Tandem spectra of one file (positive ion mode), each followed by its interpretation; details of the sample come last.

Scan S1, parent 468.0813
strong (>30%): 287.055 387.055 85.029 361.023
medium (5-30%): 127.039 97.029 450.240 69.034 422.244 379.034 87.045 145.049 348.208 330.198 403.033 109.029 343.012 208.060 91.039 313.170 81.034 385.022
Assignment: Small ions: 145.049 C6H9O4+, 127.039 C6H7O3+, 109.029 C6H5O2+, 97.029 C5H5O2+, 91.039 C3H7O3+, 87.045 C4H7O2+, 85.029 C4H5O2+, 81.034 C5H5O+. No confident formula. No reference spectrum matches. Retention 4.8 min.

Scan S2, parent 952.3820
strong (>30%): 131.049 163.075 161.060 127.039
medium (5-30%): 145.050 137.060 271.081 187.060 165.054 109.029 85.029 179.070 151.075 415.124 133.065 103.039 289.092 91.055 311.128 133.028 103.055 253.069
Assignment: Small ions: 145.050 C6H9O4+, 127.039 C6H7O3+, 109.029 C6H5O2+, 103.055 C8H7+, 103.039 C4H7O3+, 91.055 C7H7+. No confident formula. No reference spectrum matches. Retention 4.9 min.

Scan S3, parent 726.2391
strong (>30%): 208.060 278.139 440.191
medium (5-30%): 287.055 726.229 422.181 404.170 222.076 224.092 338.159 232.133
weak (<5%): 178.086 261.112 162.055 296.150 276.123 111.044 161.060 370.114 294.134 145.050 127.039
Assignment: Formula candidates: C36H40NO15+ 0.60. Assuming C36H40NO15+: main product ions: 440.191 C21H30NO9+, 422.181 C21H28NO8+, 404.170 C21H26NO7+, 338.159 C17H24NO6+, 287.055 C15H11O6+, 278.139 C15H20NO4+, 261.112 C15H17O4+, 232.133 C14H18NO2+, 224.092 C11H14NO4+, 222.076 C11H12NO4+, 208.060 C10H10NO4+, 178.086 C10H12NO2+, 162.055 C9H8NO2+. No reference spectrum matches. Retention 5.1 min.

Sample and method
Organism or sample type: Baptisia
MS platform: Orbitrap Fusion
Setting: botanical garden, adult live plants
Dataset: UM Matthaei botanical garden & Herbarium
Keywords: Plant peptides
